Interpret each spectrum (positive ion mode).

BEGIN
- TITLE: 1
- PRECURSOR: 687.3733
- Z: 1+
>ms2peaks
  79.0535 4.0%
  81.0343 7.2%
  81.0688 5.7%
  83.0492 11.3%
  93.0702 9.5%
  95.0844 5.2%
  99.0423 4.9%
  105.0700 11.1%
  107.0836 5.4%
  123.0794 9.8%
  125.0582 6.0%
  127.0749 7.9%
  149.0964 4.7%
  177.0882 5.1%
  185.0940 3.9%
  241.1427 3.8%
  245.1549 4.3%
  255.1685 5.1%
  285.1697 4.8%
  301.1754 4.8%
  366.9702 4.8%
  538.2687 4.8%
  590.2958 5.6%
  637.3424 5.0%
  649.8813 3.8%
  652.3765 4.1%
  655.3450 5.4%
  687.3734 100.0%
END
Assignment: Best ion formula, uncertain: C36H56NaO11+. This spectrum alone may not be enough to confirm it. It comes off at 9.7 min.
Peak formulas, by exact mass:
  687.3734 = C36H56NaO11+ precursor
  655.3450 = C35H52NaO10+
  301.1754 = C17H26NaO3+
  285.1697 = C15H25O5+
  241.1427 = C13H21O4+
  185.0940 = C11H14NaO+
  177.0882 = C9H14NaO2+
  149.0964 = C10H13O+
  127.0749 = C7H11O2+
  125.0582 = C7H9O2+
  123.0794 = C8H11O+
  105.0700 = C8H9+
  99.0423 = C3H8NaO2+
  95.0844 = C7H11+
  93.0702 = C7H9+
  83.0492 = C5H7O+
  81.0688 = C6H9+
  81.0343 = C5H5O+
  79.0535 = C6H7+

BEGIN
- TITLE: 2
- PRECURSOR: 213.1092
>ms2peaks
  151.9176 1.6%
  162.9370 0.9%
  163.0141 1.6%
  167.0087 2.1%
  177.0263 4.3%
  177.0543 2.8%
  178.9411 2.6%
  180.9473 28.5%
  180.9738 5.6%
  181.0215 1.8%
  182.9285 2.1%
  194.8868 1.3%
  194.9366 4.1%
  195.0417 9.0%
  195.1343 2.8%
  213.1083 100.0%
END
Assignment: Best ion formula, uncertain: C9H18NaO4+. Another ion of the same compound would help confirm this. It comes off at 9.7 min.

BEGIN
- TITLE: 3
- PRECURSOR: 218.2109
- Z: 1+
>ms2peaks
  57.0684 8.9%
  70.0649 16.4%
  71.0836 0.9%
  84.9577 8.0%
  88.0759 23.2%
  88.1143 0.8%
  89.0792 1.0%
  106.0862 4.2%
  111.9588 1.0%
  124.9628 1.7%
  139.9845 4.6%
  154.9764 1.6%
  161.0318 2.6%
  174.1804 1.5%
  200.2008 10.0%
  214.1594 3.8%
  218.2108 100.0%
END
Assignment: Likely formula C12H27NO2 ([M+H]+, ion C12H28NO2+). This scan alone may not settle the call. It comes off at 9.8 min.
Peak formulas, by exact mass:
  218.2108 = C12H28NO2+ precursor
  200.2008 = C12H26NO+
  106.0862 = C4H12NO2+
  88.0759 = C4H10NO+
  70.0649 = C4H8N+
Ranked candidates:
  2-[2-hydroxyethyl(octyl)amino]ethanol, CCCCCCCCN(CCO)CCO as [M+H]+: 16%
  Dodecanoic acid, CCCCCCCCCCCC(=O)O as [M+NH4]+: 6%
  other: 78%

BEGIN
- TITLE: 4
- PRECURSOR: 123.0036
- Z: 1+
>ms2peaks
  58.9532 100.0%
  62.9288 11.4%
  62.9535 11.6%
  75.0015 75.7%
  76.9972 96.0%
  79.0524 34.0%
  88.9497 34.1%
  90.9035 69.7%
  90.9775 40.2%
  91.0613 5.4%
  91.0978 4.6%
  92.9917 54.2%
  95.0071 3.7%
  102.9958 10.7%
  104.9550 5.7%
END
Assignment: Reads as inorganic or metal-containing ion. This scan alone may not settle the call. It comes off at 9.8 min.

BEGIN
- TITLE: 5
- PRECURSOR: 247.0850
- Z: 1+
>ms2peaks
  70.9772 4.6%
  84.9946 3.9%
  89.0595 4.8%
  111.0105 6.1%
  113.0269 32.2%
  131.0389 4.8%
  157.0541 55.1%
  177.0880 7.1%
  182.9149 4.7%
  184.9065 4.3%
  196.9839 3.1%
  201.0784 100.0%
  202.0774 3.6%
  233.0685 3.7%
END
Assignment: Likely calcium adduct ion: CaC9H19O5+. It comes off at 9.9 min.

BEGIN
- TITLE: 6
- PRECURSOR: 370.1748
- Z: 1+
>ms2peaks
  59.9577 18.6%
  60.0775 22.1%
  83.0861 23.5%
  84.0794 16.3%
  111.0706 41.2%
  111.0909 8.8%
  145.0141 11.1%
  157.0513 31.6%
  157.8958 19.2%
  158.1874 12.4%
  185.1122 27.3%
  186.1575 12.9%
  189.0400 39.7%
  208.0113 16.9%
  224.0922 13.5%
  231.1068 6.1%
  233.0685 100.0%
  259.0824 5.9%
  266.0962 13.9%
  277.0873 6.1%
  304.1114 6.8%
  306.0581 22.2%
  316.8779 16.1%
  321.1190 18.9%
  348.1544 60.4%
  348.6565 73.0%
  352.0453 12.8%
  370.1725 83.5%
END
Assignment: Best ion formula, uncertain: C20H24N3O4+. Some main peaks are unassigned, so the spectrum may be mixed. It comes off at 9.9 min.

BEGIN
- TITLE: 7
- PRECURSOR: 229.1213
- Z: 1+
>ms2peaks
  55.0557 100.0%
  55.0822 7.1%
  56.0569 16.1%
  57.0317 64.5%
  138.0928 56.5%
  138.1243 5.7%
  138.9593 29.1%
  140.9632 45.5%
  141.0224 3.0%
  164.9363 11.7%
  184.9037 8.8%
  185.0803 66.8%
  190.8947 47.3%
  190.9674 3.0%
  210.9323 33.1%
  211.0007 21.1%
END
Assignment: Best ion formula, uncertain: C15H17O2+. This scan alone may not settle the call. Some main peaks are unassigned, so the spectrum may be mixed. It comes off at 9.9 min.

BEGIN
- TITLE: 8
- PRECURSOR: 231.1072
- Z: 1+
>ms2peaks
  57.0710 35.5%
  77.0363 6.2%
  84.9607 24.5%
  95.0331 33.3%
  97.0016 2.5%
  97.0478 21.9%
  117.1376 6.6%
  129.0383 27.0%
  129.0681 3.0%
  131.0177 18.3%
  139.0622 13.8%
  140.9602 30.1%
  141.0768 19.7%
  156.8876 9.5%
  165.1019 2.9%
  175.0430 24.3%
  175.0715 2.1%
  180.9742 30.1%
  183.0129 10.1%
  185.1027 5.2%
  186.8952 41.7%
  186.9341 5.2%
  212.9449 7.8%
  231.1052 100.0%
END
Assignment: Mass differences fit CH2O2 to 185.1027. It comes off at 9.9 min.

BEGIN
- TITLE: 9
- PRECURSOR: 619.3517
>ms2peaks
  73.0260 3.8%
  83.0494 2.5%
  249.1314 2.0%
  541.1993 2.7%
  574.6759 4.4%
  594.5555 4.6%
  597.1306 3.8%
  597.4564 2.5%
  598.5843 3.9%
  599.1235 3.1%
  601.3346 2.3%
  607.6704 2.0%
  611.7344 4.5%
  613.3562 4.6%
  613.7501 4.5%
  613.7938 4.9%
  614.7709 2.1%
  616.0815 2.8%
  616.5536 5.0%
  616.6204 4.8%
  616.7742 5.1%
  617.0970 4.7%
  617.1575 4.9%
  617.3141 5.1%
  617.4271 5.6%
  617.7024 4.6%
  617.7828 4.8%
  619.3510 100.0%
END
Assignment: Best ion formula, uncertain: C27H55O15+. Another ion of the same compound would help confirm this. It comes off at 10.0 min.

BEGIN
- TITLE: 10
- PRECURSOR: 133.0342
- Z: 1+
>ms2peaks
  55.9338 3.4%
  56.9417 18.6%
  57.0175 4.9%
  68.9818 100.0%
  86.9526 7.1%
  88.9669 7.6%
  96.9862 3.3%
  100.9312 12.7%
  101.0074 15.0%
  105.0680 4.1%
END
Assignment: Likely magnesium adduct ion: MgC3H9O4+. It comes off at 10.0 min.

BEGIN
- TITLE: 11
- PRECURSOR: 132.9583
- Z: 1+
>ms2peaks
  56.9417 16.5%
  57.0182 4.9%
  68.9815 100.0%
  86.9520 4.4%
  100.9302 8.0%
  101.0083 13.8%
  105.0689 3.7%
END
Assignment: Reads as inorganic or metal-containing ion. It comes off at 10.0 min.

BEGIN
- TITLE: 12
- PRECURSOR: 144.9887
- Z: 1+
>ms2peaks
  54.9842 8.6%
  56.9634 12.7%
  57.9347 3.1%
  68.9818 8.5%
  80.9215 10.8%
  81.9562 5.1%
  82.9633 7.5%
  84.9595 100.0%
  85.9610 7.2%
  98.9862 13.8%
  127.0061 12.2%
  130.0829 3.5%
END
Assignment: Reads as inorganic or metal-containing ion. It comes off at 10.0 min.

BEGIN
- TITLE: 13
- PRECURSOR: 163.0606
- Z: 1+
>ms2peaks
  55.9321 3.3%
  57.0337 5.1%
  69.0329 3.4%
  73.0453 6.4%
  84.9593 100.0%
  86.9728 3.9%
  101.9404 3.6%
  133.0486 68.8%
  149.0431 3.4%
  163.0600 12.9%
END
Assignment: Best ion formula, uncertain: C6H11O5+. Some main peaks are unassigned, so the spectrum may be mixed. It comes off at 10.0 min.

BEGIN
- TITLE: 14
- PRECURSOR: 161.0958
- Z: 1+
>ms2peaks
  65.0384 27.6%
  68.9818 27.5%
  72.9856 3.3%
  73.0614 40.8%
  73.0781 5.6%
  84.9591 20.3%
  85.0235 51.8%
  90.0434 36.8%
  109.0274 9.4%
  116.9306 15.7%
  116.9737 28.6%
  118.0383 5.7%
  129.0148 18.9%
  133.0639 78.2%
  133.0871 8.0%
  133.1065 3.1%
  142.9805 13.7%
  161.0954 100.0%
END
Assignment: Best ion formula, uncertain: C11H13O+. Some main peaks are unassigned, so the spectrum may be mixed. It comes off at 10.1 min.

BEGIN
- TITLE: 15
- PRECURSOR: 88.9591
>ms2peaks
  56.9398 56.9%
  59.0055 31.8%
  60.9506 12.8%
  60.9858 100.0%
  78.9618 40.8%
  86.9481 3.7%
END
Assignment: Reads as inorganic or metal-containing ion. It comes off at 10.1 min.

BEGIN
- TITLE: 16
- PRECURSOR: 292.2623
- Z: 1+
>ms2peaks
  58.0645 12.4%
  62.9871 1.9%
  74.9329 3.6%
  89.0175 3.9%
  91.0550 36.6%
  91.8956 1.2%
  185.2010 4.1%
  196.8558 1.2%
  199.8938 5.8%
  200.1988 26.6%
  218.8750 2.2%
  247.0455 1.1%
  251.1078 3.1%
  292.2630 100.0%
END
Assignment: Best ion formula, uncertain: C19H34NO+. This scan alone may not settle the call. It comes off at 10.2 min.
Peak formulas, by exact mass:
  292.2630 = C19H34NO+ precursor
  200.1988 = C12H26NO+
  91.0550 = C7H7+
  58.0645 = C3H8N+

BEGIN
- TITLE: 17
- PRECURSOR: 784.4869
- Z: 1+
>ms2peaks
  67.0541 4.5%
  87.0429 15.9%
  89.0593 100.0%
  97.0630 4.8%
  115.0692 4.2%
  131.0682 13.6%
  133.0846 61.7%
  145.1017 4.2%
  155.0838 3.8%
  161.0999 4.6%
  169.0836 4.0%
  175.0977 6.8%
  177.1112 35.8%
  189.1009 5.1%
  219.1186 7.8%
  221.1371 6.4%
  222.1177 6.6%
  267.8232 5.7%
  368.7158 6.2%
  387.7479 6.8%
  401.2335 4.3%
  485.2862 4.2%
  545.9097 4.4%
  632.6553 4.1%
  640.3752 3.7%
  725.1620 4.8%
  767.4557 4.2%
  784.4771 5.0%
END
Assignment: Likely HO-PEG17-OH, OCCOCCOCCOCCOCCOCCOCCOCCOCCOCCOCCOCCOCCOCCOCCOCCOCCO (C34H70O18, [M+NH4]+). Likely class: Organooxygen compounds. It comes off at 10.3 min.
Peak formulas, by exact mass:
  767.4557 = C34H71O18+
  221.1371 = C10H21O5+ from *CCOCCOCCOCCOCCO
  177.1112 = C8H17O4+ from *CCOCCOCCOCCO
  145.1017 = C11H13+
  133.0846 = C6H13O3+ from *CCOCCOCCO
  89.0593 = C4H9O2+ from *CCOCCO
  87.0429 = C4H7O2+
  67.0541 = C5H7+
Ranked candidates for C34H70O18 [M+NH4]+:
  HO-PEG17-OH, OCCOCCOCCOCCOCCOCCOCCOCCOCCOCCOCCOCCOCCOCCOCCOCCOCCO: 82%
  other: 18%

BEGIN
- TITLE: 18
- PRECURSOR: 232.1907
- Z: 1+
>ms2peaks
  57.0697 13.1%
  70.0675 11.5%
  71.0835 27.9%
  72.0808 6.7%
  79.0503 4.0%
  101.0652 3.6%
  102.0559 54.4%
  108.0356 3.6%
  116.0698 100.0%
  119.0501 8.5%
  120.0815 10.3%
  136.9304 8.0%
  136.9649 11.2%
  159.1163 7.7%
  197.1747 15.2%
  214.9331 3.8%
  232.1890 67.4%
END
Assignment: Best ion formula, uncertain: C12H26NO3+. It comes off at 10.4 min.
Peak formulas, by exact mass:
  232.1890 = C12H26NO3+ precursor
  120.0815 = C8H10N+
  116.0698 = C5H10NO2+
  72.0808 = C4H10N+
  57.0697 = C4H9+

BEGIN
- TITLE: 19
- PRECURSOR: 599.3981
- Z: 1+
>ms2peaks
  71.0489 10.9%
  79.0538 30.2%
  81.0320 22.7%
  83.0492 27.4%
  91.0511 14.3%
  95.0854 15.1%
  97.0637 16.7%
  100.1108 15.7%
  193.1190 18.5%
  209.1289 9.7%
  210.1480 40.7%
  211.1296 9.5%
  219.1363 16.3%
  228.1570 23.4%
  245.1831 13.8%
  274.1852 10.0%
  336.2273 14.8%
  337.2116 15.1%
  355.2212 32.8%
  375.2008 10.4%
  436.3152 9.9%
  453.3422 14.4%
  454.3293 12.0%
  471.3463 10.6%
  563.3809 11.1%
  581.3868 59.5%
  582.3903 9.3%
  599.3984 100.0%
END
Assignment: Likely formula C30H54N4O8 ([M+H]+, ion C30H55N4O8+). This scan alone may not settle the call. It comes off at 10.5 min.
Peak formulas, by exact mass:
  599.3984 = C30H55N4O8+ precursor
  581.3868 = C30H53N4O7+
  563.3809 = C30H51N4O6+
  471.3463 = C28H45N3O3+•
  453.3422 = C24H45N4O4+
  436.3152 = C24H42N3O4+
  375.2008 = C18H31O8+
  355.2212 = C18H31N2O5+
  337.2116 = C18H29N2O4+
  336.2273 = C18H30N3O3+
  219.1363 = C14H19O2+
  211.1296 = C7H19N2O5+
  210.1480 = C12H20NO2+
  209.1289 = C11H17N2O2+
  193.1190 = C7H17N2O4+
  100.1108 = C6H14N+
  97.0637 = C6H9O+
  95.0854 = C7H11+
  91.0511 = C2H7N2O2+
  83.0492 = C5H7O+
  81.0320 = C3H3N3+•
  79.0538 = C6H7+
  71.0489 = C4H7O+
Ranked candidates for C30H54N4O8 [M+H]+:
  O=C(O)CCCCC(=O)NCCCCCCNC(=O)CCCCC(=O)NCCCCCCNC(=O)CCCCC(=O)O (in silico): 11%
  O=C(O)CCCCCNC(=O)CCCCCNC(=O)CCCCCNC(=O)CCCCCNC(=O)CCCCC(=O)O: 5%
  O=C(O)CCCCCNC(=O)CCCCCNC(=O)CCCCC(=O)NCCCCCC(=O)NCCCCCC(=O)O: 3%
  other: 81%

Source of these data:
Organism or sample type: Mus musculus
Mass spectrometer: 6545 Q-TOF LC/MS
Health: ARDS
Material: bronchoalveolar lavage fluid
Treatment: ARDS, engineered EVs (IL4)
Latitude and longitude as deposited: 40.00 N, 83.02 W
Extract: chloroform-methanol-water (1:3:1)
Project: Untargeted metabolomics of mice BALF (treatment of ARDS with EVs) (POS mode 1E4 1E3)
